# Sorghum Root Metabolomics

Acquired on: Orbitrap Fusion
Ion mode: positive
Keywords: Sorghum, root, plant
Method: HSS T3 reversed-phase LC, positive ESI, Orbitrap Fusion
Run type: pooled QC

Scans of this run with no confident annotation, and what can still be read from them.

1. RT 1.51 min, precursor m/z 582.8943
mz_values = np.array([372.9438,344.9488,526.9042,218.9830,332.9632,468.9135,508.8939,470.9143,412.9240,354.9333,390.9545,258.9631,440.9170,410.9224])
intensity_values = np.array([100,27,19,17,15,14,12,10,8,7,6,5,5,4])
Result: Reads as inorganic or metal-containing ion.

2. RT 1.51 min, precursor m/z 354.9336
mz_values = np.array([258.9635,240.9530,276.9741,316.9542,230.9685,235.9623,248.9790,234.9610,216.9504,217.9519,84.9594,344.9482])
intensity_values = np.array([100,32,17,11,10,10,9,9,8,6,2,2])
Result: Reads as inorganic or metal-containing ion.

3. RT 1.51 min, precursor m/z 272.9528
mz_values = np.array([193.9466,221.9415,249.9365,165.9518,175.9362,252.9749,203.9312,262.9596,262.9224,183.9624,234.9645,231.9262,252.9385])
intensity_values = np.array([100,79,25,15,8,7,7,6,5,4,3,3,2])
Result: Reads as inorganic or metal-containing ion.

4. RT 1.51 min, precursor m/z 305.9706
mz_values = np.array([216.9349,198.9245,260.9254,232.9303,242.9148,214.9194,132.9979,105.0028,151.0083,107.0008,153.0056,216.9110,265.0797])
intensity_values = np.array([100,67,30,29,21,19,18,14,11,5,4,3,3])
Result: Reads as inorganic or metal-containing ion.

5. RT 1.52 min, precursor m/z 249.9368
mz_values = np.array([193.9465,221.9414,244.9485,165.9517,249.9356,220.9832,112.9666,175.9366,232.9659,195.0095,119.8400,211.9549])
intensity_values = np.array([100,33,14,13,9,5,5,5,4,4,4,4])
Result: Reads as inorganic or metal-containing ion.

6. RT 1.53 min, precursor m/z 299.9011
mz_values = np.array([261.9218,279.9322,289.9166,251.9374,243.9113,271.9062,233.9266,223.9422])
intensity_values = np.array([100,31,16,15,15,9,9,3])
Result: Reads as inorganic or metal-containing ion.

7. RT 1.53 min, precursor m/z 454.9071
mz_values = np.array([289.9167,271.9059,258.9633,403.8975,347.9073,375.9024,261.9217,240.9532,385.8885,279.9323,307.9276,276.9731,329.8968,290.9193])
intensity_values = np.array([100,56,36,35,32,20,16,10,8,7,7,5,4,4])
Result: Reads as inorganic or metal-containing ion.

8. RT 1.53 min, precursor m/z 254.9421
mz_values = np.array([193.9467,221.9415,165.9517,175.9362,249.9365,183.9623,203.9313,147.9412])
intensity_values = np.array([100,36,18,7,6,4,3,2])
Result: Reads as inorganic or metal-containing ion.

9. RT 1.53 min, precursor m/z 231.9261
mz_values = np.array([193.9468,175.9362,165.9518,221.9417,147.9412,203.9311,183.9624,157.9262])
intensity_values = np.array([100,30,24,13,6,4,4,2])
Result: Reads as inorganic or metal-containing ion.

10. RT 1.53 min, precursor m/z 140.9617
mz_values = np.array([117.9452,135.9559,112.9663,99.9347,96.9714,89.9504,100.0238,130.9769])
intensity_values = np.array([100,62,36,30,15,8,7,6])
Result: Reads as inorganic or metal-containing ion.

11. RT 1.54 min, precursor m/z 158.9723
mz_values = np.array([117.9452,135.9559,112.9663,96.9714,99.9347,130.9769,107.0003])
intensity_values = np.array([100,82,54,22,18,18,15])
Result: Reads as inorganic or metal-containing ion.

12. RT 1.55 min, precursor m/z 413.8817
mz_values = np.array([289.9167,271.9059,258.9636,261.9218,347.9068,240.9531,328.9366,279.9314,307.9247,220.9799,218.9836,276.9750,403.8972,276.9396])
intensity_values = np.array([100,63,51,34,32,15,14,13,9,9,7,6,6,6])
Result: Reads as inorganic or metal-containing ion.

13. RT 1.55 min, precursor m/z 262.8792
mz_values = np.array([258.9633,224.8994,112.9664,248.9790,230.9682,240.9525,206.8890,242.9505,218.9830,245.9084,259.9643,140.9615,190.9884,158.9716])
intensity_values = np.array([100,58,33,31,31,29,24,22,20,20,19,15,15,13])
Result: Reads as inorganic or metal-containing ion.

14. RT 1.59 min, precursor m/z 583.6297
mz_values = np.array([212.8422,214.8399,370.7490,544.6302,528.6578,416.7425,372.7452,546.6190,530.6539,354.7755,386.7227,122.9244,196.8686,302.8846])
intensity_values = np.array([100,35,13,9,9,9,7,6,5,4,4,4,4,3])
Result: Reads as inorganic or metal-containing ion.

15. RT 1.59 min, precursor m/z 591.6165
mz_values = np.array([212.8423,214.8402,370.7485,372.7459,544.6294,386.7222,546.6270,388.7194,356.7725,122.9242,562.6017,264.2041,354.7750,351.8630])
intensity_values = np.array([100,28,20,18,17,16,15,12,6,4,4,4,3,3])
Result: Reads as inorganic or metal-containing ion.

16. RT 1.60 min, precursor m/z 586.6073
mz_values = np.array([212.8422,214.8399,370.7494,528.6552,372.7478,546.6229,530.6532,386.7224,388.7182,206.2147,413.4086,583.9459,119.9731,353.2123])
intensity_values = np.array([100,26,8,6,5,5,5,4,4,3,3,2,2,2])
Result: Reads as inorganic or metal-containing ion.

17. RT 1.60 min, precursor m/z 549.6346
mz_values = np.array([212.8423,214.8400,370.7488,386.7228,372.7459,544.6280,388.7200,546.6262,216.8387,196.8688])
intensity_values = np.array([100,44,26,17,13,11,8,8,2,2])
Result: Reads as inorganic or metal-containing ion.

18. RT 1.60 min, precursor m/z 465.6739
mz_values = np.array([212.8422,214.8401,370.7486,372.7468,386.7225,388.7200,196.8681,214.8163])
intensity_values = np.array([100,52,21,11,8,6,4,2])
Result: Reads as inorganic or metal-containing ion.

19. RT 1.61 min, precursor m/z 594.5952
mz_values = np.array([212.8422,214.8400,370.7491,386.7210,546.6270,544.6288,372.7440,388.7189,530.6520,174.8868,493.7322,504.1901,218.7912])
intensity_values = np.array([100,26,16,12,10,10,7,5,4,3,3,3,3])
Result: Reads as inorganic or metal-containing ion.

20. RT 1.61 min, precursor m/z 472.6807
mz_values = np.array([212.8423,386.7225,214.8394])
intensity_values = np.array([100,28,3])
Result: Reads as inorganic or metal-containing ion.

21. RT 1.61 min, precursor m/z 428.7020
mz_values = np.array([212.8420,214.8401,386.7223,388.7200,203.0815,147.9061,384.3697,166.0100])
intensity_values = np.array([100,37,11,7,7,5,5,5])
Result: Reads as inorganic or metal-containing ion.

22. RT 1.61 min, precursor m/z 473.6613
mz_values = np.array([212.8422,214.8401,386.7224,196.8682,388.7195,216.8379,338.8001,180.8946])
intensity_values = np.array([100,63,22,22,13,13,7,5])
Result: Reads as inorganic or metal-containing ion.

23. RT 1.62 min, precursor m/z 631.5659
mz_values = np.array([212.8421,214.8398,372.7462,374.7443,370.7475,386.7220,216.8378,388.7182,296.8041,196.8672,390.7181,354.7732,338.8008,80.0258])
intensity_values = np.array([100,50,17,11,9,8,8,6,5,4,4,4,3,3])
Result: Reads as inorganic or metal-containing ion.

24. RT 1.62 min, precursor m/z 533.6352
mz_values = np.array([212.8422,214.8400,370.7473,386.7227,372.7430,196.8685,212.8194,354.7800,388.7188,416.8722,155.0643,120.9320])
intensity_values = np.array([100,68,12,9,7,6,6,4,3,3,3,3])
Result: Reads as inorganic or metal-containing ion.

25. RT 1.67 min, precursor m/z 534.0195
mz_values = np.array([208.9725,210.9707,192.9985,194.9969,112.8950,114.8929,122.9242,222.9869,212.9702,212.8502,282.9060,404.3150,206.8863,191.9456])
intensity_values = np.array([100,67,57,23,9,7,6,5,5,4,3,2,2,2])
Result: Reads as inorganic or metal-containing ion.

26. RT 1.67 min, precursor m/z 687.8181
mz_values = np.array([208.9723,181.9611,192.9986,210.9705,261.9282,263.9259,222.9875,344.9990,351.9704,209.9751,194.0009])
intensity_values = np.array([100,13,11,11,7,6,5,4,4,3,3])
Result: Reads as inorganic or metal-containing ion.

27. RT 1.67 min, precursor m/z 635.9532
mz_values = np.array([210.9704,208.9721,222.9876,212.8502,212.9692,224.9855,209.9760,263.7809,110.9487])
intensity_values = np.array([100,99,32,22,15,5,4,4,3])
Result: Reads as inorganic or metal-containing ion.

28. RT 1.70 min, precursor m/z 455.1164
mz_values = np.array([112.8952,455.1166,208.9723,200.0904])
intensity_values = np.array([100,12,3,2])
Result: Tentative composition C18H24NaO12+. A better scan would help confirm this. Some main peaks are unassigned, so the spectrum may be mixed.

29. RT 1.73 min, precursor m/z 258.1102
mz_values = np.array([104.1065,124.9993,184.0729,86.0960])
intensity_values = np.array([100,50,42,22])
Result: Candidate ion formulas, none certain: C8H21NO6P+ (score 0.75, explains 88%); C10H21KNO4+ (score 0.15, explains 88%). If C8H21NO6P+: main product ions: 184.0729 C5H15NO4P+, 124.9993 C2H6O4P+, 104.1065 C5H14NO+, 86.0960 C5H12N+. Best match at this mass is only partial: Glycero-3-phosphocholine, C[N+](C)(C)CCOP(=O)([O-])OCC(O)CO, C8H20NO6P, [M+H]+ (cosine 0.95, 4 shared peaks).
